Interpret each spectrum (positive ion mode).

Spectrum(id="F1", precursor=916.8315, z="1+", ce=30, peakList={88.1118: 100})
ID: Best ion formula, uncertain: C58H110NO6+. A better scan would help confirm this. Eluted at 24.7 min.

Spectrum(id="F2", precursor=934.7842, z="1+", ce=30, peakList={102.1276: 100, 92.0077: 89, 92.0137: 61, 589.5209: (56, "C41H67NO+•"), 95.0857: (43, "C7H11+"), 81.0697: (39, "C6H9+"), 848.6235: 38, 636.4535: 34})
ID: Best ion formula, uncertain: C60H104NO6+. Eluted at 24.7 min.

Spectrum(id="F3", precursor=851.7092, z="1+", ce=30, peakList={851.7114: (100, "precursor"), 74.0962: 81, 597.4854: 45, 575.5015: 27, 569.4541: 22, 95.0855: (20, "C7H11+"), 81.0697: (20, "C6H9+"), 83.0854: (16, "C6H11+"), 69.0700: (16, "C5H9+"), 547.4709: (15, "C35H63O4+"), 97.1011: (15, "C7H13+"), 135.1169: (12, "C10H15+"), 121.1013: (12, "C9H13+"), 109.1019: (11, "C8H13+"), 67.0544: (11, "C5H7+"), 92.0086: 11, 237.2210: (8, "C16H29O+"), 107.0857: (6, "C8H11+"), 111.1171: (6, "C8H15+"), 75.0998: 6, 137.1328: (5, "C10H17+"), 149.1320: (5, "C11H17+")})
ID: Best ion formula, uncertain: C53H96NaO6+. Likely class: Glycerolipids. Eluted at 24.8 min.

Spectrum(id="F4", precursor=825.6923, z="1+", ce=30, peakList={825.6885: (100, "precursor"), 571.4698: 29, 549.4855: 28, 95.0853: (22, "C7H11+"), 81.0697: (21, "C6H9+"), 569.4531: (20, "C35H62NaO4+"), 69.0697: (16, "C5H9+"), 547.4704: (13, "C35H63O4+"), 83.0855: (13, "C6H11+"), 67.0542: (11, "C5H7+"), 97.1007: (11, "C7H13+"), 135.1165: (10, "C10H15+"), 71.0853: (10, "C5H11+"), 109.1011: (9, "C8H13+"), 121.1012: (8, "C9H13+"), 123.1167: (8, "C9H15+"), 85.1011: (7, "C6H13+"), 92.0071: 5, 237.2212: (5, "C16H29O+"), 107.0852: (4, "C8H11+"), 111.1168: (4, "C8H15+"), 93.0700: (4, "C7H9+")})
ID: Best ion formula, uncertain: C51H94NaO6+. Eluted at 24.8 min.

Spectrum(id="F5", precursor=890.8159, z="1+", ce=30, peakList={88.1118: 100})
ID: Best ion formula, uncertain: C56H108NO6+. A better scan would help confirm this. Eluted at 24.8 min.

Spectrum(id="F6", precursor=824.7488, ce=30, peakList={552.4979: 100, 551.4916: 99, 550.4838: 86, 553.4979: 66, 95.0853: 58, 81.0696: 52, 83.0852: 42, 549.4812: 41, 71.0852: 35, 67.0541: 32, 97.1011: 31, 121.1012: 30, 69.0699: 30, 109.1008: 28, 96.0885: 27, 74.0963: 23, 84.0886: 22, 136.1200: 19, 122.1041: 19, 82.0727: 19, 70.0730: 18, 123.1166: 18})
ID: Low-mass fragments fit 123.1166 C9H15+, 121.1012 C9H13+, 109.1008 C8H13+, 97.1011 C7H13+, 95.0853 C7H11+, 83.0852 C6H11+, 81.0696 C6H9+, 74.0963 C4H12N+, 71.0852 C5H11+, 69.0699 C5H9+, 67.0541 C5H7+. Eluted at 24.8 min.

Spectrum(id="F7", precursor=478.3881, z="1+", ce=30, peakList={88.1118: (100, "C5H14N+")})
ID: Best ion formula, uncertain: C29H52NO4+. Eluted at 24.8 min.

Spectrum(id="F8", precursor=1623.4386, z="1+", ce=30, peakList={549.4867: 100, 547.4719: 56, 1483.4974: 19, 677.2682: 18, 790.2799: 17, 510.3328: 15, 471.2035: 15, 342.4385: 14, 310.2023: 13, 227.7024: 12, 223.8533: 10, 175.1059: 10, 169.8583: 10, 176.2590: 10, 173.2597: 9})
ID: Best ion formula, uncertain: C102H192NO12+. This ion alone may not settle the call. Some main peaks are unassigned, so the spectrum may be mixed. Eluted at 24.8 min.

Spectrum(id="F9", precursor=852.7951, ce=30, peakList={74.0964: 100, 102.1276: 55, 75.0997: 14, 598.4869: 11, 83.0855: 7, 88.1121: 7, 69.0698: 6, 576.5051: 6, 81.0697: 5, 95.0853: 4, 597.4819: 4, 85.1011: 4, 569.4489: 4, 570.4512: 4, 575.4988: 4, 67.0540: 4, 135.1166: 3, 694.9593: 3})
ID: Low-mass fragments fit 102.1276 C6H16N+, 88.1121 C5H14N+, 83.0855 C6H11+, 81.0697 C6H9+, 74.0964 C4H12N+, 69.0698 C5H9+. The spectrum may be mixed. Eluted at 24.8 min.

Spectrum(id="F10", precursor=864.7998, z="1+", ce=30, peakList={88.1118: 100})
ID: Best ion formula, uncertain: C54H106NO6+. Eluted at 24.8 min.

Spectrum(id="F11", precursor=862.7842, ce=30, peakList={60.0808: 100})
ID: Best ion formula, uncertain: C54H104NO6+. Eluted at 24.8 min.

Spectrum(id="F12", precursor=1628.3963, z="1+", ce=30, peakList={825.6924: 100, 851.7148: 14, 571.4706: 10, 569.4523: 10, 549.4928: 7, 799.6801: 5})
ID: Ion formula C102H188NaO12+; adduct and structure open. This ion alone may not settle the call. Some main peaks are unassigned, so the spectrum may be mixed. Eluted at 24.8 min.

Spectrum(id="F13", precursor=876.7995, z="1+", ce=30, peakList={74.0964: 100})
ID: Best ion formula, uncertain: C55H106NO6+. A better scan would help confirm this. Eluted at 24.9 min.

Spectrum(id="F14", precursor=773.6675, z="1+", ce=30, peakList={773.6574: (100, "precursor"), 71.0855: (36, "C5H11+"), 95.0854: (31, "C7H11+"), 517.4236: (27, "C33H57O4+"), 523.4653: 27, 57.0699: (24, "C4H9+"), 109.1015: (23, "C8H13+"), 495.4438: 21, 245.9043: 18, 81.0697: (18, "C6H9+"), 294.0571: 17, 66.0382: 17})
ID: Best ion formula, uncertain: C49H89O6+. Eluted at 24.9 min.

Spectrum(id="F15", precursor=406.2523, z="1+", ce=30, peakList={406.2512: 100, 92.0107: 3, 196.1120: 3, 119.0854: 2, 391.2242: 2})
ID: [M+H]+ of C30H31N; best candidate, uncertain: diAMS, CC(C)(c1ccccc1)c1ccc(Nc2ccc(C(C)(C)c3ccccc3)cc2)cc1. Eluted at 24.9 min.

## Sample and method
Organism or sample type: Mus musculus
Mass spectrometer: Thermo Q Exactive Orbitrap
This injection: time: 96 h; strain: 3T3-L1; dose: 100 uM; treatment: branched-chain fatty acid mix (iso-FA 16:0, iso-FA 17:0, anteiso-FA 17:0); material: differentiated adipocytes (cultured cells); genotype: wild type
Title: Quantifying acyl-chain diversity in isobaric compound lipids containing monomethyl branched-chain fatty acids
